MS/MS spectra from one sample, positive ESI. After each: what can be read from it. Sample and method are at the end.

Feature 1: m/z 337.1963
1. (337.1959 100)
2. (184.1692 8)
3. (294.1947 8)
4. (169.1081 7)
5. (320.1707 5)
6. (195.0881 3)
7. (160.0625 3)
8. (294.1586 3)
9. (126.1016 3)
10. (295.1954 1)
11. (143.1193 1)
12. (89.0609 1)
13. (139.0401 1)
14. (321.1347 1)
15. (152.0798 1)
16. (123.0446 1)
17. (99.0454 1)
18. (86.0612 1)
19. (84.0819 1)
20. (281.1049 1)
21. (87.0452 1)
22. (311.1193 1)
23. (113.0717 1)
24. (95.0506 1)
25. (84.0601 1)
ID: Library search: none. No confident formula. Precursor loses NH3 to 320.1707. Small ions: 169.1081 C7H13N4O+, 123.0446 C7H7O2+, 113.0717 C5H9N2O+. Observed at 1.3 min.

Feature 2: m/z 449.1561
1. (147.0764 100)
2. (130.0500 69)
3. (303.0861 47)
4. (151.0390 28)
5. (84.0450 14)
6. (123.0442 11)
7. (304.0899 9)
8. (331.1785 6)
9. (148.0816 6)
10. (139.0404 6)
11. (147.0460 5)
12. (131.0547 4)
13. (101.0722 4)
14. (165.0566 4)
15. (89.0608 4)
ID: C21H25N2O9+; most likely C21H24N2O9 as [M+H]+. No structure assigned. Observed at 1.3 min.
Possible structures for C21H24N2O9 [M+H]+ (probability): NC(=O)CCC(NCc1c(O)cc(O)c2c1OC(c1ccc(O)c(O)c1)C(O)C2)C(=O)O (in silico), p=15% | something else, p=85%
Peak formulas, by exact mass: 303.0861 = C16H15O6+ | 151.0390 = C8H7O3+ | 147.0764 = C5H11N2O3+ | 130.0500 = C5H8NO3+ | 123.0442 = C7H7O2+ | 84.0450 = C4H6NO+

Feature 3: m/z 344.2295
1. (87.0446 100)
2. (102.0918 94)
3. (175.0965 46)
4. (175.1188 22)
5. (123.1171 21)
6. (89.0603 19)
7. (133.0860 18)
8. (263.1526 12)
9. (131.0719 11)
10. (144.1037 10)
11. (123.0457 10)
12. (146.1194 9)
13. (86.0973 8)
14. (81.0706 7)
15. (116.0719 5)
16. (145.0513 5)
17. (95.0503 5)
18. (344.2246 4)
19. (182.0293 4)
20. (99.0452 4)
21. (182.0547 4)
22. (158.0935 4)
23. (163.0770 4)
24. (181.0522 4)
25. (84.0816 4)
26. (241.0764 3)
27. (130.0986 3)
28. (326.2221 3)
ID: Ion formula probably C14H34NO8+. This scan alone may not settle the call. Observed at 1.4 min.
Peak formulas, by exact mass: 344.2246 = C14H34NO8+ precursor | 175.0965 = C8H15O4+ | 123.1171 = C9H15+ | 89.0603 = C4H9O2+ | 87.0446 = C4H7O2+ | 81.0706 = C6H9+

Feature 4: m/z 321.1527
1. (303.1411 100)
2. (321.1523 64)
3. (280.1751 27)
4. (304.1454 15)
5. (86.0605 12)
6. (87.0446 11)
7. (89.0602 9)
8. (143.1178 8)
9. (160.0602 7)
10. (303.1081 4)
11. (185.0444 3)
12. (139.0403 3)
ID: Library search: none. No confident formula. Small ions: 89.0602 C4H9O2+, 87.0446 C4H7O2+, 86.0605 C4H8NO+. Observed at 1.4 min.

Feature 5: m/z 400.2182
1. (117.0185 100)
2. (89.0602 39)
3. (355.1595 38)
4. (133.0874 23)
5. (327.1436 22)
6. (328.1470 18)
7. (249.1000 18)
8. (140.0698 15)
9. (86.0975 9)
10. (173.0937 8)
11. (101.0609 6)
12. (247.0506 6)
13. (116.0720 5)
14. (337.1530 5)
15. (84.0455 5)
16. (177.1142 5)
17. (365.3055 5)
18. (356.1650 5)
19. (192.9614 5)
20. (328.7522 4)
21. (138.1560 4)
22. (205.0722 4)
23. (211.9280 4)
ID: C16H34NO10+; most likely C16H30O10 as [M+NH4]+. No structure assigned. Observed at 1.4 min.
Possible structures for C16H30O10 [M+NH4]+ (probability): CCOCCOCCOCCOC(=O)C(=O)OCCOCCOCCO (in silico), p=9% | CCOC(=O)C(=O)OCCOCCOCCOCCOCCOCCO (in silico), p=4% | CCOCCOCCOCCOCCOCCOCCOC(=O)C(=O)O (in silico), p=4% | something else, p=83%
Peak formulas, by exact mass: 355.1595 = C14H27O10+ (C2H7N lost) | 117.0185 = C4H5O4+ | 89.0602 = C4H9O2+

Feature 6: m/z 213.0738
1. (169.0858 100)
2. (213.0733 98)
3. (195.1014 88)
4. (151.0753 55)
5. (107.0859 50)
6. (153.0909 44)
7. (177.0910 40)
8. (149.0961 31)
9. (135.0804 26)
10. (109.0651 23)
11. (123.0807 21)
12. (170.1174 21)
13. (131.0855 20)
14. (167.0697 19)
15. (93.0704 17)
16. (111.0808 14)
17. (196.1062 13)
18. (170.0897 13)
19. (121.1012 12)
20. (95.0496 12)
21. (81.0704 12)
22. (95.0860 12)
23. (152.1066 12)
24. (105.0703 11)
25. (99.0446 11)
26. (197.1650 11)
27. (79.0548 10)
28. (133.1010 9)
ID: Ion formula probably C8H14NaO5+. This ion alone may not settle the call. Observed at 1.4 min.

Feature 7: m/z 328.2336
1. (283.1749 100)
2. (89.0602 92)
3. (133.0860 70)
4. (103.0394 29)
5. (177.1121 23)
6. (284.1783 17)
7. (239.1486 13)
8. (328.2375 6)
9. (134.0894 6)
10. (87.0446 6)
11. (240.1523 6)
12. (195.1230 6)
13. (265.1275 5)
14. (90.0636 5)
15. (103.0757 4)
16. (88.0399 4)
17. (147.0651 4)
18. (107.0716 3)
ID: C14H34NO7+; most likely C14H30O7 as [M+NH4]+. No structure assigned. Likely class: Organooxygen compounds. Observed at 1.4 min.
Possible structures for C14H30O7 [M+NH4]+ (probability): CCOCCOCCOCCOCCOCCOCCO, p=38% | CCC(O)COCCOCCOCCOCCOCCO, p=4% | something else, p=58%
Peak formulas, by exact mass: 283.1749 = C12H27O7+ (C2H7N lost) | 239.1486 = C10H23O6+ (C4H11NO lost) | 195.1230 = C8H19O5+ | 177.1121 = C8H17O4+ | 103.0757 = C5H11O2+ | 103.0394 = C4H7O3+ | 89.0602 = C4H9O2+ | 87.0446 = C4H7O2+

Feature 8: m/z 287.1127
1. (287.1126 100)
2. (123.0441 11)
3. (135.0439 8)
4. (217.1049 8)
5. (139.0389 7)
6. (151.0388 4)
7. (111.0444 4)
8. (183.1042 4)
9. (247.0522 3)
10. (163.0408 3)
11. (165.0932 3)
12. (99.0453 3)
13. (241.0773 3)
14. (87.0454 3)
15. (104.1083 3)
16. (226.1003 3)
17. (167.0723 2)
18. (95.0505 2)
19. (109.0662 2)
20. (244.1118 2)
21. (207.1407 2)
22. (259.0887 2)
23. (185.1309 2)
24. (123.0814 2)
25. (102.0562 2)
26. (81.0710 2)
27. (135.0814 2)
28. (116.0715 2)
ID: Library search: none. No confident formula. Small ions: 135.0814 C9H11O+, 123.0814 C8H11O+, 116.0715 C5H10NO2+, 111.0444 C6H7O2+. Observed at 1.5 min.

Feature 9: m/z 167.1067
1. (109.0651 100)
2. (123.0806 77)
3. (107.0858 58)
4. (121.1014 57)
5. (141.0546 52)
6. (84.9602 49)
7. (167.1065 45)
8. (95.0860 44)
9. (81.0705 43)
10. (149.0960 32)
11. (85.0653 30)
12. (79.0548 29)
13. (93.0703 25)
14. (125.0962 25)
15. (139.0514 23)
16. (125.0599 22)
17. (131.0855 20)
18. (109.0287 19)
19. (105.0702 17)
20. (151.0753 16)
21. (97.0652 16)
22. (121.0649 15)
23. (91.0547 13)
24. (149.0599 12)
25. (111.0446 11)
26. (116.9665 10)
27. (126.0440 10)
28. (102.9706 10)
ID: C10H15O2+; most likely C10H14O2 as [M+H]+. No structure assigned. Observed at 1.5 min.
Peak formulas, by exact mass: 167.1065 = C10H15O2+ precursor | 151.0753 = C9H11O2+ (CH4 lost) | 149.0960 = C10H13O+ (H2O lost) | 131.0855 = C10H11+ (2 H2O lost) | 125.0599 = C7H9O2+ (C3H6 lost) | 123.0806 = C8H11O+ (C2H4O lost) | 121.1014 = C9H13+ (CH2O2 lost) | 121.0649 = C8H9O+ (C2H6O lost) | 111.0446 = C6H7O2+ (C4H8 lost) | 109.0651 = C7H9O+ (C3H6O lost) | 109.0287 = C6H5O2+ (C4H10 lost) | 107.0858 = C8H11+ (C2H4O2 lost) | 105.0702 = C8H9+ (C2H6O2 lost) | 97.0652 = C6H9O+ (C4H6O lost) | 95.0860 = C7H11+ (C3H4O2 lost) | 93.0703 = C7H9+ (C3H6O2 lost) | 91.0547 = C7H7+ (C3H8O2 lost) | 85.0653 = C5H9O+ (C5H6O lost) | 81.0705 = C6H9+ (C4H6O2 lost) | 79.0548 = C6H7+ (C4H8O2 lost)

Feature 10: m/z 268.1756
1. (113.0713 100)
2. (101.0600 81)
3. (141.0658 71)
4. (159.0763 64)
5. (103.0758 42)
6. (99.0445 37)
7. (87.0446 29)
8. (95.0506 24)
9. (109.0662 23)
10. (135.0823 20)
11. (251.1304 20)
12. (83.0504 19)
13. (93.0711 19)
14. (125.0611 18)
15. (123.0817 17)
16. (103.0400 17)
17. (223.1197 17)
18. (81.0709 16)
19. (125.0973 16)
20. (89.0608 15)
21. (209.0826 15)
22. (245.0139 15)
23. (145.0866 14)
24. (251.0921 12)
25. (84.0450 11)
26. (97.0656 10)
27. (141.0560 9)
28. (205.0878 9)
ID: C11H26NO6+; most likely C11H22O6 as [M+NH4]+. No structure assigned. Observed at 1.5 min.

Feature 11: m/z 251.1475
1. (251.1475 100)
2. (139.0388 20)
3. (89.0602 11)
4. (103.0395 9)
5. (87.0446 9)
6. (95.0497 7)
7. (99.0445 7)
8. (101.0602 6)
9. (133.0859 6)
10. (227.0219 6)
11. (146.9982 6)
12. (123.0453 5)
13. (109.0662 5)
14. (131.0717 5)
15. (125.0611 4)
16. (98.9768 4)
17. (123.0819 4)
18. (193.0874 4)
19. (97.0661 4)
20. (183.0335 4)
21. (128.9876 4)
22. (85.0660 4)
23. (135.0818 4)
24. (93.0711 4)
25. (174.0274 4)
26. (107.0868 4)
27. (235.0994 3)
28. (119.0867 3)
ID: Ion formula probably C11H23O6+. This ion alone may not settle the call. Observed at 1.5 min.

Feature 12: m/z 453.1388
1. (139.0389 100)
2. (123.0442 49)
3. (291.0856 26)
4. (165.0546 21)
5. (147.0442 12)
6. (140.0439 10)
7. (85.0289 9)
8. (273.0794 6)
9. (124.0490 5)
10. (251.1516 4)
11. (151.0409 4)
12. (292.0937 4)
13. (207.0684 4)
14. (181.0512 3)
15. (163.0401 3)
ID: Tentatively Catechin 7-O-glucopyranoside, OCC1OC(Oc2cc(O)c3c(c2)OC(c2ccc(O)c(O)c2)C(O)C3)C(O)C(O)C1O or a related isomer (C21H24O11, [M+H]+). Likely class: Flavonoids. Observed at 1.5 min.
Possible structures for C21H24O11 [M+H]+ (probability): Catechin 7-O-glucopyranoside, OCC1OC(Oc2cc(O)c3c(c2)OC(c2ccc(O)c(O)c2)C(O)C3)C(O)C(O)C1O, p=50% | Catechin-5-O-glucoside, OCC1OC(Oc2cc(O)cc3c2CC(O)C(c2ccc(O)c(O)c2)O3)C(O)C(O)C1O, p=17% | Catechin 4'-O-glucopyranoside, OCC1OC(Oc2ccc(C3Oc4cc(O)cc(O)c4CC3O)cc2O)C(O)C(O)C1O, p=7% | Catechin 3'-glucoside, OCC1OC(Oc2cc(C3Oc4cc(O)cc(O)c4CC3O)ccc2O)C(O)C(O)C1O, p=5% | something else, p=21%
Peak formulas, by exact mass: 291.0856 = C15H15O6+ | 165.0546 = C9H9O3+ | 147.0442 = C9H7O2+ | 139.0389 = C7H7O3+ | 123.0442 = C7H7O2+ | 85.0289 = C4H5O2+

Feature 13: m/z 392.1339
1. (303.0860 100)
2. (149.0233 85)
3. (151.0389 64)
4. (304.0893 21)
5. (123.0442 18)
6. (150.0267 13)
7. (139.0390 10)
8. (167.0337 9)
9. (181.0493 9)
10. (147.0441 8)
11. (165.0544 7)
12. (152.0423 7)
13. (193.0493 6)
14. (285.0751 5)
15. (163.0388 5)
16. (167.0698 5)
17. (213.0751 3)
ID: C19H22NO8+; most likely C19H18O8 as [M+NH4]+. No structure assigned. Observed at 1.6 min.
Peak formulas, by exact mass: 303.0860 = C16H15O6+ (C3H7NO2 lost) | 285.0751 = C16H13O5+ | 193.0493 = C10H9O4+ | 181.0493 = C9H9O4+ | 167.0698 = C9H11O3+ | 167.0337 = C8H7O4+ | 165.0544 = C9H9O3+ | 163.0388 = C9H7O3+ | 151.0389 = C8H7O3+ | 149.0233 = C8H5O3+ | 147.0441 = C9H7O2+ | 139.0390 = C7H7O3+ | 123.0442 = C7H7O2+

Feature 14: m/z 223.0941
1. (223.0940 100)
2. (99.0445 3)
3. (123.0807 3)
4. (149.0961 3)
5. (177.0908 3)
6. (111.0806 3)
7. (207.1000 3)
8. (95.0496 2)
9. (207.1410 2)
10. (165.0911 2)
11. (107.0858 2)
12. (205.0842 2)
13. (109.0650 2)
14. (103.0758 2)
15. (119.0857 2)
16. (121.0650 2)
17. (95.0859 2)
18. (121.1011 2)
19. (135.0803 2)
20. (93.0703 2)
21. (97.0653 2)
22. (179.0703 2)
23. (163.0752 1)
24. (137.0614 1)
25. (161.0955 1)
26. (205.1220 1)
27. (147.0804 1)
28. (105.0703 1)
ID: Ion formula probably C10H16NaO4+. Observed at 1.6 min.
Peak formulas, by exact mass: 223.0940 = C10H16NaO4+ precursor | 205.0842 = C10H14NaO3+ (H2O lost) | 165.0911 = C10H13O2+ (H3NaO2 lost) | 163.0752 = C10H11O2+ (H5NaO2 lost) | 149.0961 = C10H13O+ (H3NaO3 lost) | 147.0804 = C10H11O+ (H5NaO3 lost) | 135.0803 = C9H11O+ (CH5NaO3 lost) | 123.0807 = C8H11O+ | 121.1011 = C9H13+ | 121.0650 = C8H9O+ | 119.0857 = C9H11+ | 111.0806 = C7H11O+ | 109.0650 = C7H9O+ | 107.0858 = C8H11+ | 105.0703 = C8H9+ | 103.0758 = C5H11O2+ | 99.0445 = C5H7O2+ | 97.0653 = C6H9O+ | 95.0859 = C7H11+ | 95.0496 = C6H7O+ | 93.0703 = C7H9+

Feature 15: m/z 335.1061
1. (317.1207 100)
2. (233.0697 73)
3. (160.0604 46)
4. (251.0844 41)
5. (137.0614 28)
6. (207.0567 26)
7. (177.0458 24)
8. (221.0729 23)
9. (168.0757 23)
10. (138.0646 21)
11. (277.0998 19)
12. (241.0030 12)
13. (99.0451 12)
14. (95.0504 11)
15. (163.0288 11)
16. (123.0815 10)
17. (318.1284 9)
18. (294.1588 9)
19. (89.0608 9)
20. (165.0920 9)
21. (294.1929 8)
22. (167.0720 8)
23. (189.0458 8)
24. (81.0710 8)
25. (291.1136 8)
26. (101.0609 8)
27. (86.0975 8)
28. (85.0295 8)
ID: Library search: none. No confident formula. Small ions: 165.0920 C10H13O2+. Observed at 1.6 min.

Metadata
Species: Homo sapiens
Instrument: Q Exactive
Study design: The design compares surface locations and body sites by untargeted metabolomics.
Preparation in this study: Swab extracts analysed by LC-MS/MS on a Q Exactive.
Sample: material: skin swab
Project: MS Human habitat Group 3
